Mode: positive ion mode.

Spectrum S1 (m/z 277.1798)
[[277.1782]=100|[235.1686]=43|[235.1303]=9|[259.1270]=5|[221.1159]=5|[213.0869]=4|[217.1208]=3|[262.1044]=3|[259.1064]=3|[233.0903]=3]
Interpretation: Ion C17H25O3+, likely [M+H]+ of C17H24O3; structure open. tR 0.8 min.
Peak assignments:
  217.1208 C14H17O2+
  221.1159 C13H17O3+
  235.1686 C15H23O2+
  277.1782 C17H25O3+ precursor

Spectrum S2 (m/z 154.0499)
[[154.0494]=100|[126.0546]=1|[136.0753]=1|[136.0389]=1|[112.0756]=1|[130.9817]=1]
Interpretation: Ion C7H8NO3+, likely [M+H]+ of C7H7NO3; structure open. tR 1.5 min.

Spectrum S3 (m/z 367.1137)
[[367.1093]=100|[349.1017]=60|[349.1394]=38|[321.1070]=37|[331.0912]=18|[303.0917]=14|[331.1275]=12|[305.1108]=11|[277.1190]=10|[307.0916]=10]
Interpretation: Precursor loses H2O to 349.1017, 2 H2O to 331.0912, CH2O2 to 321.1070, C2H4O2 to 307.0916. tR 1.5 min.

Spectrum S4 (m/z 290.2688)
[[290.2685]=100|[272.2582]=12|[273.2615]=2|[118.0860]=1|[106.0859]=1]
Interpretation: Ion C16H36NO3+, likely [M+H]+ of C16H35NO3; structure open. tR 4.9 min.
Peak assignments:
  106.0859 C4H12NO2+
  118.0860 C5H12NO2+
  272.2582 C16H34NO2+
  290.2685 C16H36NO3+ precursor

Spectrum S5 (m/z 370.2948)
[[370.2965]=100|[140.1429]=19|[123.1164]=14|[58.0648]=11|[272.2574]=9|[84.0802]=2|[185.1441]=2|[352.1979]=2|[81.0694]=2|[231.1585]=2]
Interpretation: Tentative formulas, best first: C21H40NO4+, score 0.95. Assuming C21H40NO4+: fragment formulas: 272.2574 C16H34NO2+, 231.1585 C12H23O4+, 140.1429 C9H18N+, 123.1164 C9H15+, 84.0802 C5H10N+, 81.0694 C6H9+, 58.0648 C3H8N+. tR 6.2 min.

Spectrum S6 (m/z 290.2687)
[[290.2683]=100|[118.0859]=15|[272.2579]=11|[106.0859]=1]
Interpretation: Ion C16H36NO3+, likely [M+H]+ of C16H35NO3; structure open. tR 6.4 min.
Peak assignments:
  106.0859 C4H12NO2+
  118.0859 C5H12NO2+
  272.2579 C16H34NO2+
  290.2683 C16H36NO3+ precursor

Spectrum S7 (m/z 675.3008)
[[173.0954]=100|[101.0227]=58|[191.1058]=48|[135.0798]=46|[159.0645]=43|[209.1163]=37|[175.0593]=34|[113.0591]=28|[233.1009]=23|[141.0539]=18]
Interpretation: Best ion formula, uncertain: C35H47O13+. tR 7.5 min.
Peak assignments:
  101.0227 C4H5O3+
  113.0591 C6H9O2+
  135.0798 C9H11O+
  141.0539 C7H9O3+
  159.0645 C7H11O4+
  173.0954 C12H13O+
  175.0593 C7H11O5+
  191.1058 C12H15O2+
  209.1163 C12H17O3+
  233.1009 C10H17O6+

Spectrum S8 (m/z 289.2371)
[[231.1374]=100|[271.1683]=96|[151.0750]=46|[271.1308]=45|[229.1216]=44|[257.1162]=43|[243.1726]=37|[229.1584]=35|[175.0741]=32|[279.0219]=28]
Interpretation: Best ion formula, uncertain: C16H33O4+. This ion alone may not settle the call. tR 8.4 min.

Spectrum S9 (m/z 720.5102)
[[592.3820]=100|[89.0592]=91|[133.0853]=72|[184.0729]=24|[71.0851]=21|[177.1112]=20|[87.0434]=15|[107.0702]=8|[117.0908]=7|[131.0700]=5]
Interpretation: By mass alone: 133.0853 C6H13O3+, 131.0700 C6H11O3+, 117.0908 C6H13O2+, 107.0702 C4H11O3+, 89.0592 C4H9O2+, 87.0434 C4H7O2+, 71.0851 C5H11+. Often a marker: 133.0853 (polyethylene glycol unit), 89.0592 (polyethylene glycol unit); isomers are possible. tR 8.7 min.

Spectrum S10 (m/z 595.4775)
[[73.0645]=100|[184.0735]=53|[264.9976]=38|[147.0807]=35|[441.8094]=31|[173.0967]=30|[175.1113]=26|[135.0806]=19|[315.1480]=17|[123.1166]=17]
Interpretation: By mass alone: 123.1166 C9H15+, 73.0645 C4H9O+. tR 8.9 min.

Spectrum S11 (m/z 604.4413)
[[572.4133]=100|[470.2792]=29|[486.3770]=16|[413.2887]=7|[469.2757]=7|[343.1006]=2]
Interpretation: Precursor loses CH4O to 572.4133. Tentative formulas, best first: C32H62NO9+, score 0.54. Assuming C32H62NO9+: fragments: 572.4133 C31H58NO8+, 486.3770 C27H52NO6+, 413.2887 C23H41O6+. tR 9.7 min.

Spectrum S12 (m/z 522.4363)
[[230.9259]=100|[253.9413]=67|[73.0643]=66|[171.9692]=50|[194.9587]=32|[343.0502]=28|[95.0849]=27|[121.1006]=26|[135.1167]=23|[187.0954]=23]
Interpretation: Best ion formula, uncertain: C28H60NO7+. This ion alone may not settle the call. tR 10.5 min.

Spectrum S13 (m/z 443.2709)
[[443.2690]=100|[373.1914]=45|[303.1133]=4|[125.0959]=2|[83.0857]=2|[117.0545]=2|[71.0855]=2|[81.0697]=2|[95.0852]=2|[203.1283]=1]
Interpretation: Best ion formula, uncertain: C27H40O3P+. tR 10.9 min.
Peak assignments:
  303.1133 C17H20O3P+
  373.1914 C22H30O3P+
  443.2690 C27H40O3P+ precursor
Ranked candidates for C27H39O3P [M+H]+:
  CCC(C)(C)c1cc2c(c(C(C)(C)CC)c1)OP(=O)(O)c1cc(C(C)(C)CC)ccc1-2, p=0.10
  other, p=0.90

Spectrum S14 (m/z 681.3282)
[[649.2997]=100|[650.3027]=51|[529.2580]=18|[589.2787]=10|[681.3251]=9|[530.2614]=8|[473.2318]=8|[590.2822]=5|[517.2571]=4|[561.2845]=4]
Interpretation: Ion C39H45N4O7+, likely [M+H]+ of C39H44N4O7; structure open. A better scan would help confirm this. tR 11.0 min.
Peak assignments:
  529.2580 C34H33N4O2+
  589.2787 C36H37N4O4+
  590.2822 C33H40N3O7+
  649.2997 C38H41N4O6+
  681.3251 C39H45N4O7+ precursor

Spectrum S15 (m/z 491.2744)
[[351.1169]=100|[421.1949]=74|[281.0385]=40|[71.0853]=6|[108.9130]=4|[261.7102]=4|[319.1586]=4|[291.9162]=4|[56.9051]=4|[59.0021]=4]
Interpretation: Tentative formulas, best first: C22H45NaO8P+, score 0.61; C26H39N2O7+, score 0.20. If right, neutral C22H45O8P, [M+Na]+. Assuming C22H45NaO8P+: assigned ions: 421.1949 C17H35NaO8P+, 351.1169 C12H25NaO8P+, 281.0385 C7H15NaO8P+, 71.0853 C5H11+. tR 11.5 min.

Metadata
Source given for the study: environmental samples
MS platform: LTQ Orbitrap Elite
Site: Imperial Beach
Method: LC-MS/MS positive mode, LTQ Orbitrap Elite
Setting: pier ocean water
Extract: PPL solid-phase extraction
Material: seawater or river water
Latitude and longitude as deposited: 32.58 N, 117.14 W
Project: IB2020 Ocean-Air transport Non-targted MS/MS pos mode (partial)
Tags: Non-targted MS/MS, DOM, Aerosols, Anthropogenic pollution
